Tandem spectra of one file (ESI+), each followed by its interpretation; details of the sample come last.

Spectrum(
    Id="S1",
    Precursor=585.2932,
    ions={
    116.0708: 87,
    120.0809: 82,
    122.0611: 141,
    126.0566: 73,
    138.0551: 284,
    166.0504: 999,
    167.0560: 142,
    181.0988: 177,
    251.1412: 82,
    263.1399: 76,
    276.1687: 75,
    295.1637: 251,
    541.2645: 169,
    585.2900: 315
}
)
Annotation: Fragments with one fitting formula: 122.0611 C7H8NO+, 120.0809 C8H10N+, 116.0708 C5H10NO2+. No confident formula. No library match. tR 3.7 min.

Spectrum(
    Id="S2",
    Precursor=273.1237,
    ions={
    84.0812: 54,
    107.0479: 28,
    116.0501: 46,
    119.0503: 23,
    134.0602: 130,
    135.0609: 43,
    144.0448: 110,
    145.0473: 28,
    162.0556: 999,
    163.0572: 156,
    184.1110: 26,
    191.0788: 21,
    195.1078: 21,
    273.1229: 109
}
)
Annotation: Likely formula C15H16N2O3 ([M+H]+, ion C15H17N2O3+). A better scan would help confirm this. tR 3.3 min.
Annotated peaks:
- 84.0812 = C5H10N+
- 116.0501 = C8H6N+
- 134.0602 = C8H8NO+
- 144.0448 = C9H6NO+
- 162.0556 = C9H8NO2+
- 273.1229 = C15H17N2O3+ (precursor)

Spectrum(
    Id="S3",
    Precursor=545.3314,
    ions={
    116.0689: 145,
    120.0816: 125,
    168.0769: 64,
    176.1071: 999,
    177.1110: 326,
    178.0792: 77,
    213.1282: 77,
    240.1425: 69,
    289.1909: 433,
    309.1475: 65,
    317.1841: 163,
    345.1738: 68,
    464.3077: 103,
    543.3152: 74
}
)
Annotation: Likely formula C29H44N4O6 ([M+H]+, ion C29H45N4O6+). A better scan would help confirm this. tR 4.1 min.
Annotated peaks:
- 120.0816 = C8H10N+
- 168.0769 = C7H10N3O2+
- 176.1071 = C11H14NO+
- 213.1282 = C15H17O+
- 289.1909 = C17H25N2O2+
- 317.1841 = C13H25N4O5+

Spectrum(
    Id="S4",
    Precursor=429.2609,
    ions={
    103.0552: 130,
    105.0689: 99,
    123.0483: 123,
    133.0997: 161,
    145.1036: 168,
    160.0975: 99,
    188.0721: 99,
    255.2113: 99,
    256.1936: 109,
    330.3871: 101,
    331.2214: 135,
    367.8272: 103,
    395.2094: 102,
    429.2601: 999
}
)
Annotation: Ion formula probably C24H38NaO5+. A better scan would help confirm this. tR 5.2 min.

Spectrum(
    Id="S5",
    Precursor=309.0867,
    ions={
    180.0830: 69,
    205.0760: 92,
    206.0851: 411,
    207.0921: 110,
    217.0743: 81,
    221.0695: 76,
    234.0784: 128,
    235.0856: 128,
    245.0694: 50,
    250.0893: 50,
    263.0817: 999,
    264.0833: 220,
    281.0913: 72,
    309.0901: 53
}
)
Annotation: Likely Flazin, O=C(O)c1cc2c([nH]c3ccccc32)c(-c2ccc(CO)o2)n1 (C17H12N2O4, [M+H]+). Likely class: Harmala alkaloids. tR 4.1 min.
Annotated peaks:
- 205.0760 = C14H9N2+
- 206.0851 = C14H10N2+•
- 207.0921 = C14H11N2+
- 235.0856 = C15H11N2O+
- 263.0817 = C16H11N2O2+
- 281.0913 = C16H13N2O3+
- 309.0901 = C17H13N2O4+ (precursor)
Possible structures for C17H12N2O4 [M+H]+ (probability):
- 0.79 Flazin, O=C(O)c1cc2c([nH]c3ccccc32)c(-c2ccc(CO)o2)n1
- 0.21 none of these

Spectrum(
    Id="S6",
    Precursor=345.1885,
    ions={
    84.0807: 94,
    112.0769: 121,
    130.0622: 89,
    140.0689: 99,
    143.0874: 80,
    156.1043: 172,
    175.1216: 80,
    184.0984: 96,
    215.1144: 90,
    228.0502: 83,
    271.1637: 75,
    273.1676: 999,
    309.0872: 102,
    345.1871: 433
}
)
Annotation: Likely formula C15H30O7 ([M+Na]+, ion C15H30NaO7+). A better scan would help confirm this. tR 3.8 min.
Annotated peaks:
- 273.1676 = C12H26NaO5+
- 345.1871 = C15H30NaO7+ (precursor)
Possible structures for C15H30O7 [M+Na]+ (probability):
- 0.20 CC(O)COC(C)COC(C)COC(C)COCCC(=O)O
- 0.11 CC(O)COC(C)COC(C)COC(C)COC(C)C(=O)O (in silico)
- 0.06 CCCCOCCOCCOCCOCCOCCC(=O)O
- 0.63 none of these

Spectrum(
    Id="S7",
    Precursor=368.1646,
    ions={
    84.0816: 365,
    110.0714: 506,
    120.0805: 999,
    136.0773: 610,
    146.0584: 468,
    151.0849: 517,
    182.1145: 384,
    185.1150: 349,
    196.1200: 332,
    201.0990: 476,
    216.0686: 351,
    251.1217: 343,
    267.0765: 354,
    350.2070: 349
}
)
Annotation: Fragments with one fitting formula: 136.0773 C8H10NO+, 84.0816 C5H10N+. Formula candidates: C17H26N3O4S+, score 0.12. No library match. tR 3.0 min.

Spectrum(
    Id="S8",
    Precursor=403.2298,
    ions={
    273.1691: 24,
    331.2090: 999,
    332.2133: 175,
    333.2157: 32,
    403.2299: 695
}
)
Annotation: Likely formula C18H36O8 ([M+Na]+, ion C18H36NaO8+). tR 4.3 min.
Annotated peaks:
- 331.2090 = C15H32NaO6+
- 403.2299 = C18H36NaO8+ (precursor)
Possible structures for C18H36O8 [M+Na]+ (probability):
- 0.30 CC(O)COC(C)COC(C)COC(C)COC(C)COCCC(=O)O
- 0.12 CCC(C)COCCOCCOCCOCCOCCOCCC(=O)O
- 0.03 CC(O)COC(C)COC(C)COC(C)COC(C)COC(C)C(=O)O (in silico)
- 0.55 none of these

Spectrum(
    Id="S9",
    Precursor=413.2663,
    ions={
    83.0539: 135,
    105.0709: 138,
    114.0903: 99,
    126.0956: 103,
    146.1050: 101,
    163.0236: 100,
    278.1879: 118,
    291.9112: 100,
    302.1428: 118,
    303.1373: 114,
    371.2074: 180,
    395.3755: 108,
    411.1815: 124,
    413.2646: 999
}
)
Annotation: Ion formula probably C24H38NaO4+. A better scan would help confirm this. tR 4.7 min.

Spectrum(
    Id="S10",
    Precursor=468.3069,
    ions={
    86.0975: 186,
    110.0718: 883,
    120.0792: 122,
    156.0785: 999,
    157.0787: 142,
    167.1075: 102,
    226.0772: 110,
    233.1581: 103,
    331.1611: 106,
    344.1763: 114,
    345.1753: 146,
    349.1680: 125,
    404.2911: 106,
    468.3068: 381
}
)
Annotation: Ion formula probably C24H42N3O6+. Likely class: Carboxylic acids and derivatives. tR 4.0 min.
Annotated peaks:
- 86.0975 = C5H12N+
- 110.0718 = C5H8N3+
- 167.1075 = C10H15O2+
- 226.0772 = C18H10+•
- 404.2911 = C23H38N3O3+
- 468.3068 = C24H42N3O6+ (precursor)

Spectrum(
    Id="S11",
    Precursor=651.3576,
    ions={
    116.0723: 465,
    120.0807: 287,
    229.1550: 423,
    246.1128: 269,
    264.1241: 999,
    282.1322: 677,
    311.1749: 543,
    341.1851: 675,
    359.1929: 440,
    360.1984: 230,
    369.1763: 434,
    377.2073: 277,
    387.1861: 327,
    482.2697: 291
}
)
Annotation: Likely formula C32H50N4O10 ([M+H]+, ion C32H51N4O10+). tR 3.8 min.
Annotated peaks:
- 120.0807 = C8H10N+
- 229.1550 = C11H21N2O3+
- 246.1128 = C14H16NO3+
- 264.1241 = C14H18NO4+
- 311.1749 = C19H23N2O2+
- 360.1984 = C12H30N3O9+
- 377.2073 = C20H29N2O5+
- 482.2697 = C20H40N3O10+

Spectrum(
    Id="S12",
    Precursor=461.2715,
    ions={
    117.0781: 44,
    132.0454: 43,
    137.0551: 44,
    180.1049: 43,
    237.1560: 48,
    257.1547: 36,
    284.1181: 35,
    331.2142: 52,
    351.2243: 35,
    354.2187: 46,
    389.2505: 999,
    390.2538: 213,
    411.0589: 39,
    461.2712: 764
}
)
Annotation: Likely formula C21H42O9 ([M+Na]+, ion C21H42NaO9+). A better scan would help confirm this. tR 4.6 min.
Annotated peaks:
- 331.2142 = C17H31O6+
- 389.2505 = C18H38NaO7+
- 461.2712 = C21H42NaO9+ (precursor)
Possible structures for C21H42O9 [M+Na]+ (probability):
- 0.17 CC(O)COC(C)COC(C)COC(C)COC(C)COC(C)COCCC(=O)O
- 0.08 CC(O)COC(C)COC(C)COC(C)COC(C)COC(C)COC(C)C(=O)O (in silico)
- 0.75 none of these

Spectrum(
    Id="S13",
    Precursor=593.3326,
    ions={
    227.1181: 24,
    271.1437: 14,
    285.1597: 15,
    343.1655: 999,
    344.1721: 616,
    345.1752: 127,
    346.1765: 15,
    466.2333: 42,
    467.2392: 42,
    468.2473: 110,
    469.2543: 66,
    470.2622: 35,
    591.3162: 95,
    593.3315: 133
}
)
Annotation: Likely formula C33H44N4O6 ([M+H]+, ion C33H45N4O6+). Likely class: Tetrapyrroles and derivatives. tR 4.2 min.
Annotated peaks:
- 343.1655 = C19H23N2O4+
- 466.2333 = C26H32N3O5+
- 468.2473 = C26H34N3O5+
- 593.3315 = C33H45N4O6+ (precursor)
Possible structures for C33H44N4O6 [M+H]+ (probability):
- 0.12 CCC1=C(C)C(=O)NC1CC1=NC(=Cc2[nH]c(CC3NC(=O)C(CC)C3C)c(C)c2CCC(=O)O)C(CCC(=O)O)=C1C (in silico)
- 0.04 CCC=C(C)C(Cc1[nH]c(C=C2N=C(CC3NC(=O)C(C)=C3CC)C(C)=C2CCC(=O)O)c(CCC(=O)O)c1C)NC=O
- 0.84 none of these

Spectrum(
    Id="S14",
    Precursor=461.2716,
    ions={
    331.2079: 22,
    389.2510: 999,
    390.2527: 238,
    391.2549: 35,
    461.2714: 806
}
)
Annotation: Likely formula C21H42O9 ([M+Na]+, ion C21H42NaO9+). tR 4.7 min.
Annotated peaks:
- 389.2510 = C18H38NaO7+
- 461.2714 = C21H42NaO9+ (precursor)
Possible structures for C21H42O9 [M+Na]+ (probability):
- 0.24 CC(O)COC(C)COC(C)COC(C)COC(C)COC(C)COCCC(=O)O
- 0.11 CC(O)COC(C)COC(C)COC(C)COC(C)COC(C)COC(C)C(=O)O (in silico)
- 0.65 none of these

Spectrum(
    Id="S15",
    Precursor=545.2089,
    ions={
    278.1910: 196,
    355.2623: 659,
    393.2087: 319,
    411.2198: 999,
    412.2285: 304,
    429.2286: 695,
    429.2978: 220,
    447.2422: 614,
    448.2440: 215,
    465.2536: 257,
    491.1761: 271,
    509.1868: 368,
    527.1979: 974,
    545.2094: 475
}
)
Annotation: Neutral losses: H2O to 527.1979, 2 H2O to 509.1868, 3 H2O to 491.1761, SO3 to 465.2536. No confident formula. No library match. tR 4.7 min.

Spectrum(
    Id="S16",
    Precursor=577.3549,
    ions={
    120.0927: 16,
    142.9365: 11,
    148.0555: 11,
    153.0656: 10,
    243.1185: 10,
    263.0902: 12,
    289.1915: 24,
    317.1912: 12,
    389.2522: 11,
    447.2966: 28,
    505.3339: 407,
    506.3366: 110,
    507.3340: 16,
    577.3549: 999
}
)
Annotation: Ion formula probably C40H46N2Na+. This ion alone may not settle the call. tR 5.3 min.

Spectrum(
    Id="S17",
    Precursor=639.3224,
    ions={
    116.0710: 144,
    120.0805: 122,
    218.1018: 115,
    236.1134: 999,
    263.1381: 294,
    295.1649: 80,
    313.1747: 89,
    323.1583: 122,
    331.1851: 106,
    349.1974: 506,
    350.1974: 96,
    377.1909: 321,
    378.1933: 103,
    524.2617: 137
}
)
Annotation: Likely formula C30H46N4O11 ([M+H]+, ion C30H47N4O11+). Likely class: Carboxylic acids and derivatives. tR 3.4 min.
Annotated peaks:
- 116.0710 = C5H10NO2+
- 120.0805 = C8H10N+
- 236.1134 = C9H18NO6+
- 263.1381 = C14H19N2O3+
- 295.1649 = C15H23N2O4+
- 323.1583 = C11H23N4O7+
- 350.1974 = C19H28NO5+
- 524.2617 = C25H38N3O9+
Possible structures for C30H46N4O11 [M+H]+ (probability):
- 0.09 CC(C)CC(NC(=O)C(NCC(=O)C(O)C(O)C(O)CO)C(C)O)C(=O)NC(Cc1ccccc1)C(=O)N1CCCC1C(=O)O (in silico)
- 0.09 CCC(C)C(NC(=O)C(NCC(=O)C(O)C(O)C(O)CO)C(C)O)C(=O)NC(Cc1ccccc1)C(=O)N1CCCC1C(=O)O (in silico)
- 0.82 none of these

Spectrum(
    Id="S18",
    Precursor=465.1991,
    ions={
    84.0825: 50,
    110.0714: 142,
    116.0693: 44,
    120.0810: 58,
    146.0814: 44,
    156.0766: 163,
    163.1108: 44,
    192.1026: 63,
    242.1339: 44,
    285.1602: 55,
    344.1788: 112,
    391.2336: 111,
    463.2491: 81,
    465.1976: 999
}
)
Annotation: Ion formula probably C24H30N2NaO6+. This ion alone may not settle the call. tR 3.9 min.

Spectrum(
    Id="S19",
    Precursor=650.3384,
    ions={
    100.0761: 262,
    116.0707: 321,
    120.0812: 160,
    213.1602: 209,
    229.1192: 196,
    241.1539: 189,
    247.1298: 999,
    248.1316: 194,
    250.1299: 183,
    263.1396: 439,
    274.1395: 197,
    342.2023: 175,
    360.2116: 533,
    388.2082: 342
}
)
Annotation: Likely formula C31H47N5O10 ([M+H]+, ion C31H48N5O10+). Likely class: Carboxylic acids and derivatives. tR 3.6 min.
Annotated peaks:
- 100.0761 = C5H10NO+
- 116.0707 = C5H10NO2+
- 120.0812 = C8H10N+
- 213.1602 = C11H21N2O2+
- 229.1192 = C10H17N2O4+
- 247.1298 = C10H19N2O5+
- 263.1396 = C14H19N2O3+
- 274.1395 = C11H20N3O5+
- 342.2023 = C16H28N3O5+
- 388.2082 = C17H30N3O7+

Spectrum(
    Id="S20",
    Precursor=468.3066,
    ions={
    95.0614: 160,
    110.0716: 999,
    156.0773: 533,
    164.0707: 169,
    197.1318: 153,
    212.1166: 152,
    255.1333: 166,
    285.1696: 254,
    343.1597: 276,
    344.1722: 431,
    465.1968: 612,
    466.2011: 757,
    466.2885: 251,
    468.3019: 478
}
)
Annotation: Ion formula probably C24H42N3O6+. tR 3.9 min.
Annotated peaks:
- 95.0614 = C5H7N2+
- 110.0716 = C5H8N3+
- 156.0773 = C6H10N3O2+
- 164.0707 = C9H10NO2+
- 197.1318 = C15H17+
- 212.1166 = C10H16N2O3+•
- 255.1333 = C12H19N2O4+
- 285.1696 = C15H25O5+

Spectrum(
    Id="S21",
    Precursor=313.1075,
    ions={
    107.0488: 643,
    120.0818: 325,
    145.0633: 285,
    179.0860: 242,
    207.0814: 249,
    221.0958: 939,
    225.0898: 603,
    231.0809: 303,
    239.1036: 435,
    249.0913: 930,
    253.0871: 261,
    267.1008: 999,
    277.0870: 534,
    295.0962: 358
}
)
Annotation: Neutral losses: H2O to 295.0962, 2 H2O to 277.0870, C2H4O2 to 253.0871, CH2O2 + H2O to 249.0913. Fragments with one fitting formula: 120.0818 C8H10N+. No confident formula. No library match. tR 3.7 min.

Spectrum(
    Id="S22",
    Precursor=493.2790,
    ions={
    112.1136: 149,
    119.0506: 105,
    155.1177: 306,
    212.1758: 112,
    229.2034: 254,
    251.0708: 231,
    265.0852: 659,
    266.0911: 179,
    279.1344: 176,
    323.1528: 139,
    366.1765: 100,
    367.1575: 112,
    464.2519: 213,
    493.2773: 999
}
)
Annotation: Fragments with one fitting formula: 112.1136 C7H14N+. No confident formula. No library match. tR 3.0 min.

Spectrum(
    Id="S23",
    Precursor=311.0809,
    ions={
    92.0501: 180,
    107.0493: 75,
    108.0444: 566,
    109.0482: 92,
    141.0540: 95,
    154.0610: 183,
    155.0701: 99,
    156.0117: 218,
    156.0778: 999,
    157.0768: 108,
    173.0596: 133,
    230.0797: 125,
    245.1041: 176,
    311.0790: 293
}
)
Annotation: Likely Sulfadimethoxine, COc1cc(NS(=O)(=O)c2ccc(N)cc2)nc(OC)n1 (C12H14N4O4S, [M+H]+). Likely class: Benzene and substituted derivatives. tR 3.9 min.
Annotated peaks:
- 92.0501 = C6H6N+
- 107.0493 = C7H7O+
- 108.0444 = C6H6NO+
- 154.0610 = C6H8N3O2+
- 155.0701 = C8H11O3+
- 156.0117 = C6H6NO2S+
- 156.0778 = C6H10N3O2+
- 157.0768 = C10H9N2+
- 230.0797 = C11H10N4O2+•
- 245.1041 = C12H13N4O2+
- 311.0790 = C12H15N4O4S+ (precursor)
Possible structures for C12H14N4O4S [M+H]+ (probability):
- 0.75 Sulfadimethoxine, COc1cc(NS(=O)(=O)c2ccc(N)cc2)nc(OC)n1
- 0.09 sulphamoprine, COc1cc(OC)nc(NS(=O)(=O)c2ccc(N)cc2)n1
- 0.05 Sulfadoxine, COc1ncnc(NS(=O)(=O)c2ccc(N)cc2)c1OC
- 0.11 none of these

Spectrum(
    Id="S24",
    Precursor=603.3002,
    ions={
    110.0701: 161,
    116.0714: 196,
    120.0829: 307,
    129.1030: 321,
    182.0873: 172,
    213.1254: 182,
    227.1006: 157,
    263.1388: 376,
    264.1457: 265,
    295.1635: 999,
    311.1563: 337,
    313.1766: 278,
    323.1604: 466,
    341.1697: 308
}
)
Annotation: Fragments with one fitting formula: 116.0714 C5H10NO2+. No confident formula. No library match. tR 4.2 min.

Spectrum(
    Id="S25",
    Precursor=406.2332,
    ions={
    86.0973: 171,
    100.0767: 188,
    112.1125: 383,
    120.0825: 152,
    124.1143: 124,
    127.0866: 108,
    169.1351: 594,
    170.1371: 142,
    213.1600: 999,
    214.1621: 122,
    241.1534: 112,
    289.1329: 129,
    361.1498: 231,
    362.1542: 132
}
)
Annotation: Ion formula probably C21H32N3O5+. A better scan would help confirm this. tR 3.9 min.
Annotated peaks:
- 86.0973 = C5H12N+
- 100.0767 = C5H10NO+
- 112.1125 = C7H14N+
- 127.0866 = C6H11N2O+
- 169.1351 = C9H17N2O+
- 213.1600 = C11H21N2O2+
- 289.1329 = C19H17N2O+

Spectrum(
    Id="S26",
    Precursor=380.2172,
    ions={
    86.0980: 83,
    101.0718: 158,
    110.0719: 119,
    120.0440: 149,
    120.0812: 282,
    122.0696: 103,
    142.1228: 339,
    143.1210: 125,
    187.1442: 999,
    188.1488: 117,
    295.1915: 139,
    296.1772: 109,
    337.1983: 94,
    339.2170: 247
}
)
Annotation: Tentatively Thr-Ile-Phe, CCC(C)C(NC(=O)C(N)C(C)O)C(=O)NC(Cc1ccccc1)C(=O)O or a related isomer (C19H29N3O5, [M+H]+). Likely class: Polypeptides. A better scan would help confirm this. tR 3.2 min.
Annotated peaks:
- 101.0718 = C4H9N2O+
- 110.0719 = C5H8N3+
- 120.0440 = C7H6NO+
- 120.0812 = C8H10N+
- 142.1228 = C8H16NO+
- 187.1442 = C9H19N2O2+
- 295.1915 = C17H27O4+
- 296.1772 = C18H22N3O+
- 339.2170 = C17H29N3O4+•
Possible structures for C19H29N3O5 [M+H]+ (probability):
- 0.07 Thr-Ile-Phe, CCC(C)C(NC(=O)C(N)C(C)O)C(=O)NC(Cc1ccccc1)C(=O)O
- 0.04 Ile-Thr-Phe, CCC(C)C(N)C(=O)NC(C(=O)NC(Cc1ccccc1)C(=O)O)C(C)O
- 0.04 Leu-Thr-Phe, CC(C)CC(N)C(=O)NC(C(=O)NC(Cc1ccccc1)C(=O)O)C(C)O
- 0.03 Thr-Leu-Phe, CC(C)CC(NC(=O)C(N)C(C)O)C(=O)NC(Cc1ccccc1)C(=O)O
- 0.82 none of these

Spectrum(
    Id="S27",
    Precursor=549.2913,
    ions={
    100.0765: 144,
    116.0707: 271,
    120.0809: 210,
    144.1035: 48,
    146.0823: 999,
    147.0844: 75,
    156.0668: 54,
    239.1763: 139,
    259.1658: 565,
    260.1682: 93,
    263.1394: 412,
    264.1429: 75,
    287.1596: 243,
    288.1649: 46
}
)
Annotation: Ion formula probably C27H41N4O8+. tR 3.5 min.
Annotated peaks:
- 100.0765 = C5H10NO+
- 116.0707 = C5H10NO2+
- 120.0809 = C8H10N+
- 144.1035 = C7H14NO2+
- 146.0823 = C6H12NO3+
- 156.0668 = C7H10NO3+
- 239.1763 = C13H23N2O2+
- 259.1658 = C12H23N2O4+
- 263.1394 = C14H19N2O3+
- 287.1596 = C13H23N2O5+

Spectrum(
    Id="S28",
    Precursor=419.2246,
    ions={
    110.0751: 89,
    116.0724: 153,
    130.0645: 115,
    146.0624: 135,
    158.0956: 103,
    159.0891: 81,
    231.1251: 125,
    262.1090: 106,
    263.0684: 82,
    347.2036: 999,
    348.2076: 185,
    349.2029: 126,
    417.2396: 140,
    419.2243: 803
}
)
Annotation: Likely formula C18H36O9 ([M+Na]+, ion C18H36NaO9+). Likely class: Carboxylic acids and derivatives. A better scan would help confirm this. tR 3.8 min.
Annotated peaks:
- 231.1251 = C11H19O5+
- 347.2036 = C15H32NaO7+
- 419.2243 = C18H36NaO9+ (precursor)
Possible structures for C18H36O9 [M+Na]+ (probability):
- 0.05 CCCOCCOCCOCCOCCOCCOCCOCCC(=O)O
- 0.03 O=C(O)CCOCCCOCCCOCCCOCCCOCC(O)CO (in silico)
- 0.03 CC(C)OCCOCCOCCOCCOCCOCCOCCC(=O)O
- 0.89 none of these

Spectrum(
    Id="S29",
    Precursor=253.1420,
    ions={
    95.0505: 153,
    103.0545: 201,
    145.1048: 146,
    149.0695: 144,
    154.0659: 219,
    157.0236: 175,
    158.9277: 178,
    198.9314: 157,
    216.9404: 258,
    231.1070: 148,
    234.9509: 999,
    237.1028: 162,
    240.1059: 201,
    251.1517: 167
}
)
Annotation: Fragments with one fitting formula: 103.0545 C8H7+. No confident formula. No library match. tR 3.0 min.

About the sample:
Sample origin: Mus musculus
Acquired on: maXis
Method: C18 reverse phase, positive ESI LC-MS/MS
Treatment: HMO in drinking water
Treatment stage: Treatment
Material: feces
Time: day of treatment: d3
MassIVE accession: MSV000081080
